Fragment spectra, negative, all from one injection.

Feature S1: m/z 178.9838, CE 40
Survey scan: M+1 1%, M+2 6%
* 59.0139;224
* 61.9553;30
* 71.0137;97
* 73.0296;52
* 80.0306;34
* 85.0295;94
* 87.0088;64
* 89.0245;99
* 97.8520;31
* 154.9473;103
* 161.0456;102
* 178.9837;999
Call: No annotation. Retention time: 4.5 min.

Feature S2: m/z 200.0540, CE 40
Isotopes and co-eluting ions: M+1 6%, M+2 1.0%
* 59.0139;999 <C2H3O2- (loss of C4H8NNaO3)>
* 74.0250;58 <C2H4NO2- (loss of C4H7NaO3)>
* 75.0283;31
* 118.0511;47 <C4H8NO3- (loss of C2H3NaO2)>
* 119.0173;33
* 119.0547;78
* 157.0359;40
* 159.0154;32
Call: C6H11NNaO5-; most likely C6H13NO5 as [M+Na-2H]-. No structure assigned. This ion alone may not settle the call. Retention time: 4.4 min.

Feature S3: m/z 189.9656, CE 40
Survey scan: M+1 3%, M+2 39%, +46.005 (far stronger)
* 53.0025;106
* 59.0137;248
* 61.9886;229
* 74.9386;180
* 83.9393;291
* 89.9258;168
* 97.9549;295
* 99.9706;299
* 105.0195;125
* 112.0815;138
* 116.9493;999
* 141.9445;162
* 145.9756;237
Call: Likely inorganic or metal-containing ion. Retention time: 4.5 min.

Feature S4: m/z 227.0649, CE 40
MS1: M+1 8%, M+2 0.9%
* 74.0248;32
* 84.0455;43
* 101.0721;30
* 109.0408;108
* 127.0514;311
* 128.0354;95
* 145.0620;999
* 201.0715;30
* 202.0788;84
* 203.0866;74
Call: Unknown. Retention time: 4.5 min.

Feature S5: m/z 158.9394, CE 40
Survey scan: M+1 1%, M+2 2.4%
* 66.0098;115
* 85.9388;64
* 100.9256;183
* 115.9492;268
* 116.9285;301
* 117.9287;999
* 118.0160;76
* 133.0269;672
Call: Likely inorganic or metal-containing ion. Retention time: 4.4 min.

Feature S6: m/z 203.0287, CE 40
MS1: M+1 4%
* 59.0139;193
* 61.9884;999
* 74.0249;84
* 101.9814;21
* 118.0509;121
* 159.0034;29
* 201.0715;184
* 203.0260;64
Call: Unknown. Retention time: 4.4 min.

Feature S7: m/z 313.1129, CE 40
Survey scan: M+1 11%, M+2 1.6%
* 84.0456;31
* 101.0721;25
* 109.0409;84 <C5H5N2O->
* 127.0515;272 <C5H7N2O2- (loss of C7H10N2O4)>
* 128.0355;74 <C5H6NO3- (loss of C7H11N3O3)>
* 145.0620;999 <C5H9N2O3- (loss of C7H8N2O3)>
* 202.0788;41
* 203.0871;39
* 313.1134;72 <precursor>
Call: Tentative composition C12H17N4O6-. Retention time: 4.5 min.

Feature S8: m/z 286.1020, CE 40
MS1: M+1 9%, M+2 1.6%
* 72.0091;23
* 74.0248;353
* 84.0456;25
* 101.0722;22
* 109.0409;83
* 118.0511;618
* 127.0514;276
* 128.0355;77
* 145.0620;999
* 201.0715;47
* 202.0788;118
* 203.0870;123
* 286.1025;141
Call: No confident match or formula. Retention time: 4.5 min.

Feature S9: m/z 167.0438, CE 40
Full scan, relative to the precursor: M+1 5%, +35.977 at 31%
* 68.9959;28 <CH2NaO2- (loss of C4H6N2O)>
* 72.0093;31 <C2H2NO2- (loss of C3H6NNaO)>
* 74.0249;31 <C2H4NO2- (loss of C3H4NNaO)>
* 75.8958;8
* 81.0009;8
* 82.0297;57 <C4H4NO- (loss of CH4NNaO2)>
* 86.0248;10
* 96.1195;8
* 100.0403;76 <C4H6NO2- (loss of CH2NNaO)>
* 102.0563;36 <C4H8NO2- (loss of CNNaO)>
* 122.0227;9
* 125.0358;15 <C5H5N2O2- (loss of H3NaO)>
* 127.0514;142 <C5H7N2O2- (loss of HNaO)>
* 128.0353;86 <C5H6NO3- (loss of H2NNa)>
* 138.9522;20
* 148.9730;65
* 150.0173;269 <C5H5NNaO3- (loss of NH3)>
* 167.0440;999 <precursor>
Call: C5H8N2NaO3-; most likely C5H10N2O3 as [M+Na-2H]-. No structure assigned. This ion alone may not settle the call. Retention time: 4.5 min.

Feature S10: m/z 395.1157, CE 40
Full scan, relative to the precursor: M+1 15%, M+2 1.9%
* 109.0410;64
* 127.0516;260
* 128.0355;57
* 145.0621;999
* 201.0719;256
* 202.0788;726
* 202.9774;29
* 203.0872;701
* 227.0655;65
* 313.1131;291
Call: No annotation. Retention time: 4.5 min.

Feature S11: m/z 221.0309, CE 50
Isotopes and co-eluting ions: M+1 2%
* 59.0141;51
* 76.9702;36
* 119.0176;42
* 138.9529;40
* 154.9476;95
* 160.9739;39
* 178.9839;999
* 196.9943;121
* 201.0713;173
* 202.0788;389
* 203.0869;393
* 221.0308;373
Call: Neutral losses: C3H6 to 178.9839. Retention time: 4.4 min.

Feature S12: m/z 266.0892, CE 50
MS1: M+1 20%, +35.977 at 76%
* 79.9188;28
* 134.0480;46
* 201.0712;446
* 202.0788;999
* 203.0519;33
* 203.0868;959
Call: Tentative composition C10H12N5O4-. Much of the strong signal is not assigned to this ion. Retention time: 4.4 min.

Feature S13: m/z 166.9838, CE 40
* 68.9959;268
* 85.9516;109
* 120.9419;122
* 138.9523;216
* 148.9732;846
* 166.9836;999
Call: Likely inorganic or metal-containing ion. Retention time: 4.4 min.

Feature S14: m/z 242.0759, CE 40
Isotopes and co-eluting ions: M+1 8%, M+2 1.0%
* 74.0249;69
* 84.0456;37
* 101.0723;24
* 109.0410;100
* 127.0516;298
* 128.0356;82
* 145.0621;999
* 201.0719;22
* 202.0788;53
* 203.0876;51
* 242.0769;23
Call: Unassigned. Retention time: 4.5 min.

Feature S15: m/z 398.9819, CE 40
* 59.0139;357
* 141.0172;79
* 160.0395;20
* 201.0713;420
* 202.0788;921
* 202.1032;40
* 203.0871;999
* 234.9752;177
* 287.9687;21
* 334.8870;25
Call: Reads as copper adduct ion (CuC12H16O9S-). Retention time: 4.4 min.

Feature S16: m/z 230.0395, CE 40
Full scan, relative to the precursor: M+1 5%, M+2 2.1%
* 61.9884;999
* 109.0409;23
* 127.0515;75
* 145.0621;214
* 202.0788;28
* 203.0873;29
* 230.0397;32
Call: Unknown. Retention time: 4.5 min.

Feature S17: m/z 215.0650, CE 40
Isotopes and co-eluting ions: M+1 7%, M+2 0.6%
* 72.0089;38
* 74.0248;678 <C2H4NO2- (loss of C4H6F3NO)>
* 118.0511;999 <C4H8NO3- (loss of C2H2F3N)>
* 201.0716;94
* 202.0788;219
* 203.0872;222
* 215.0664;38 <precursor>
Call: C6H10F3N2O3-; most likely C4H10N2O as [M+CF3COO]-. No structure assigned. This ion alone may not settle the call. Retention time: 4.5 min.

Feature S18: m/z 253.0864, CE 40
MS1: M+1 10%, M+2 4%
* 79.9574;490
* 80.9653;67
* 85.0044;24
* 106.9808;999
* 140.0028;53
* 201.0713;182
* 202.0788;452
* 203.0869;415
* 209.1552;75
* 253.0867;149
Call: Ranked ion formulas (unconfirmed): C8H17N2O5S- (63% of fragment height). If right, neutral C8H18N2O5S, [M-H]-. Assuming C8H17N2O5S-: peaks explained: 140.0028 C2H6NO4S-, 106.9808 C2H3O3S-, 80.9653 HO3S-. Retention time: 4.5 min.

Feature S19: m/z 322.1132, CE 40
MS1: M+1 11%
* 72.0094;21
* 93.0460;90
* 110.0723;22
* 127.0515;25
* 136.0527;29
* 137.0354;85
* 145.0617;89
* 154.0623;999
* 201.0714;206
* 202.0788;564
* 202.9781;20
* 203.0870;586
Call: Unassigned. Retention time: 4.5 min.

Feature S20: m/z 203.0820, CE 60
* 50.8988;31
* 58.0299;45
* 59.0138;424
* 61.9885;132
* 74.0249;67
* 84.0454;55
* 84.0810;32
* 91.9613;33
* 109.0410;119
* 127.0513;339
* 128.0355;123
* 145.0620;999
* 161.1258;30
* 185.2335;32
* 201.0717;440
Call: Unassigned. The spectrum may be mixed. Retention time: 4.5 min.

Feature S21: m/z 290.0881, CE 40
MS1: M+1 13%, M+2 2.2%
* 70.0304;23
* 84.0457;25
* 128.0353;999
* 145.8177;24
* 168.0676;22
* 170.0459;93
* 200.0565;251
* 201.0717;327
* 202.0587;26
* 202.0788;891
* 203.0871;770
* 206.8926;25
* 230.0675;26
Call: Tentative composition C11H16NO8-. The call may need more than this one scan. Much of the strong signal is not assigned to this ion. Retention time: 4.5 min.

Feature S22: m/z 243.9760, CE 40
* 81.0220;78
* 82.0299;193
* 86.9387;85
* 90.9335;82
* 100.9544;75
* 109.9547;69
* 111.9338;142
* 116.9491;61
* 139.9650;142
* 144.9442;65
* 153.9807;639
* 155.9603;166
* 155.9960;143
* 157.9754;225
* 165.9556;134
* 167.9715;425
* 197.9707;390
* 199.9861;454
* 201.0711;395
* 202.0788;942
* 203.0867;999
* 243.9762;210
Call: Neutral losses: CO2 to 199.9861, CH2O2 to 197.9707, C3H2O3 to 157.9754, C5H8O4 to 111.9338. Retention time: 4.5 min.

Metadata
Mass spectrometer: Thermo Orbitrap Exploris 120
Run type: pooled QC
Sample: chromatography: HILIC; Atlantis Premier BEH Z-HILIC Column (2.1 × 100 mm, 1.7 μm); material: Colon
Dataset: Metabolic Flux Analysis of Glycolysis and the Pentose Phosphate Pathway Using U-¹³C-Glucose Stable Isotope Tracing in WT type and TIGAR-knockout HIEC-6 cells
Repository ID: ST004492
